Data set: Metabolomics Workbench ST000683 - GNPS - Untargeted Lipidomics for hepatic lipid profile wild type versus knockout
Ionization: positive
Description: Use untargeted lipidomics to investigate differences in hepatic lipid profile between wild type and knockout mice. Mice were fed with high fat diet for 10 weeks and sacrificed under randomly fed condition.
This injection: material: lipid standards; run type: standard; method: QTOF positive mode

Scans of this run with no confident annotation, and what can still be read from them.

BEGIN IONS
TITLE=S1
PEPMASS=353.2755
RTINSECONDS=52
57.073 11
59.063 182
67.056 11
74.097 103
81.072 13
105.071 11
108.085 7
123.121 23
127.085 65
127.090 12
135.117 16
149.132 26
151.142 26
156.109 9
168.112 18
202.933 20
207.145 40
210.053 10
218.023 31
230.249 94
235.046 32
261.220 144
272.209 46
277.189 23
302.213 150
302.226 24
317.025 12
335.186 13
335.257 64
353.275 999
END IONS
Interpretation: Fragments with one fitting formula: 135.117 C10H15+, 105.071 C8H9+, 74.097 C4H12N+. No formula scored well. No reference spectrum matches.

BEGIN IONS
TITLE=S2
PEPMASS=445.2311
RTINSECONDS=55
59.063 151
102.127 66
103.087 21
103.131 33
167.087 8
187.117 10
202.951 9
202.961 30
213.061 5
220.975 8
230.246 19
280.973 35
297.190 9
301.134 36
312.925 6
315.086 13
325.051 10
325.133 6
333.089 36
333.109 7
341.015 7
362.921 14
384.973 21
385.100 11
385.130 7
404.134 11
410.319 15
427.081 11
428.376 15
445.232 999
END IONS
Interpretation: Fragments with one fitting formula: 103.087 C4H11N2O+, 102.127 C6H16N+. No formula scored well. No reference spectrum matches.

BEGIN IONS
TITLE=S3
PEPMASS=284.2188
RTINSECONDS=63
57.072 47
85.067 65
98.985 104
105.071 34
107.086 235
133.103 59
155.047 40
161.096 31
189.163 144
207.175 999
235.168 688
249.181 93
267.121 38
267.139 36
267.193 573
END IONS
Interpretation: Mass differences fit NH3 to 267.193. Candidate ion formulas, none certain: C14H31NNaO3+ (score 0.12, explains 71%). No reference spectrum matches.

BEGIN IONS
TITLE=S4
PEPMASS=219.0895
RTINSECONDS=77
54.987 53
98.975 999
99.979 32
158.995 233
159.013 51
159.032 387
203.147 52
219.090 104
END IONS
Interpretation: Reads as metal adduct ion. Confidence 0.71.

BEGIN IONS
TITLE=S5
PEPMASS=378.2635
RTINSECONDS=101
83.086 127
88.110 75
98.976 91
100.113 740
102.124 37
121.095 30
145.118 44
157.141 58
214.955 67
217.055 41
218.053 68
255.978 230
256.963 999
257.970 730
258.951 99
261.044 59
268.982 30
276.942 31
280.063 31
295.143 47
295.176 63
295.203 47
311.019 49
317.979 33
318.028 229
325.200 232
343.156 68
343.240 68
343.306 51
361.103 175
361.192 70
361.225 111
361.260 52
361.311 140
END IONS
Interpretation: Fragments with one fitting formula: 100.113 C6H14N+, 83.086 C6H11+. No formula scored well. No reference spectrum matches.

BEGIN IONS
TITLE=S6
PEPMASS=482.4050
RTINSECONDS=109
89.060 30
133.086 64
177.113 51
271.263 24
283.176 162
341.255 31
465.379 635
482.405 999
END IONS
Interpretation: Ion C25H56NO7+, likely [M+NH4]+ of C25H52O7; structure open. Likely class: Organooxygen compounds. Confidence 0.87.
Ranked candidates for C25H52O7 [M+NH4]+: CCCCCCCCCCCCCOCCOCCOCCOCCOCCOCCO 0.33; CC(C)CCCCCCCCCCOCCOCCOCCOCCOCCOCCO 0.15; something else 0.52
Fragment ions: 482.405 precursor; 465.379 C25H53O7+; 283.176 C12H27O7+

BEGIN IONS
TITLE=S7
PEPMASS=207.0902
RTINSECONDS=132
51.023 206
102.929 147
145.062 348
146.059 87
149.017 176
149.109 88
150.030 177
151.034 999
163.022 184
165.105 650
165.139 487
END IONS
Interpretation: Fragments with one fitting formula: 51.023 C4H3+. No formula scored well. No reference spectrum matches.

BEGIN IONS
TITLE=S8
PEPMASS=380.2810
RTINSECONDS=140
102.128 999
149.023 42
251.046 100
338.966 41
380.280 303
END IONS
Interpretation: Candidate ion formulas, none certain: C22H38NO4+ (score 0.54, explains 48%). The first would be C22H37NO4 as [M+H]+. If C22H38NO4+: assigned ions: 149.023 C8H5O3+, 102.128 C6H16N+. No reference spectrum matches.

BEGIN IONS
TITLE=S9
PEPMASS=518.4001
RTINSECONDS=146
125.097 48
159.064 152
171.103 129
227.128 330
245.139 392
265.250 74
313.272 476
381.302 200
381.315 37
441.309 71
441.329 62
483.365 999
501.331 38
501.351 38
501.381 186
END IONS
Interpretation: Best ion formula, uncertain: C28H56NO7+.
Fragment ions: 501.381 C28H53O7+; 483.365 C28H51O6+; 313.272 C19H37O3+; 245.139 C12H21O5+; 227.128 C12H19O4+; 125.097 C8H13O+

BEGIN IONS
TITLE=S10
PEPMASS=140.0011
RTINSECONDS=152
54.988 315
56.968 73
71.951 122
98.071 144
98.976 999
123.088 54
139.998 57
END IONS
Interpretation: Reads as inorganic or metal-containing ion. Confidence 0.80.

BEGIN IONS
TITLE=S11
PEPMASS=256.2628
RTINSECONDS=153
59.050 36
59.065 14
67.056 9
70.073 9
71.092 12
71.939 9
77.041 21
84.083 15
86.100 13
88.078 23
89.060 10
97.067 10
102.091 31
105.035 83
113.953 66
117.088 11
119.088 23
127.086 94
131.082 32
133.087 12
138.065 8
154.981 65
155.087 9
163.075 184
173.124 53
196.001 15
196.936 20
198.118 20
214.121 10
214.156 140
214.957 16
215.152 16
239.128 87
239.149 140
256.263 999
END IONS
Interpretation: Best ion formula, uncertain: C16H34NO+. This spectrum alone may not be enough to confirm it.

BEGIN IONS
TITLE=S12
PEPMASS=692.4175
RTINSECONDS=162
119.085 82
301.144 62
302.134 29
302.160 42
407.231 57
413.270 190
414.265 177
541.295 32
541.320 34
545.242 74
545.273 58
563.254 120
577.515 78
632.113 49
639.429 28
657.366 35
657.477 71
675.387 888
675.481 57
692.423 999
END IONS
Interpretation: Mass differences fit NH3 to 675.387. Candidate ion formulas, none certain: C41H58NO8+ (score 0.13, explains 69%). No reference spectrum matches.

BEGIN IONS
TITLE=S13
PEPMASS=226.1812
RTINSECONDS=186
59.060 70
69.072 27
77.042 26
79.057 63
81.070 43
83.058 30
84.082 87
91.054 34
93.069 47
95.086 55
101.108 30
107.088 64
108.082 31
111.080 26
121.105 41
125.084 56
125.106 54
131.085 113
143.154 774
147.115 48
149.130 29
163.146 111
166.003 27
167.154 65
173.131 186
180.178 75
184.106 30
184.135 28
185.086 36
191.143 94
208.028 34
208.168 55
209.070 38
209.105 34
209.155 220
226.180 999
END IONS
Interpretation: Mass differences fit NH3 to 209.155, H2O + NH3 to 191.143. Fragments with one fitting formula: 95.086 C7H11+, 81.070 C6H9+. No formula scored well. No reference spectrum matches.

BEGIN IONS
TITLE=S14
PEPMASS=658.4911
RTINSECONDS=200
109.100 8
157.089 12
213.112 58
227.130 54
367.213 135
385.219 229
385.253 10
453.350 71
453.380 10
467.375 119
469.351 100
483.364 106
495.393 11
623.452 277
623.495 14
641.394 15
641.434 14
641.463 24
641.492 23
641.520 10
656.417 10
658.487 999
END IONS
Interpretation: Mass differences fit H2O + NH3 to 623.452. Candidate ion formulas, none certain: C42H64N3O3+ (score 0.09, explains 87%). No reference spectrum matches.

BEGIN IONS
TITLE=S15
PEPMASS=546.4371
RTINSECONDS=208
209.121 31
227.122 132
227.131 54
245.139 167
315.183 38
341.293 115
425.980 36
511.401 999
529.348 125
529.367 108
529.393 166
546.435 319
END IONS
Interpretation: Mass differences fit H2O + NH3 to 511.401. Candidate ion formulas, none certain: C30H60NO7+ (score 0.42, explains 54%). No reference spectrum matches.

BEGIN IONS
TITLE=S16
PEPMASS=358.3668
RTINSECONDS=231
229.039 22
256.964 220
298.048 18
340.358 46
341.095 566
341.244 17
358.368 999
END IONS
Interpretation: Best ion formula, uncertain: C22H48NO2+.
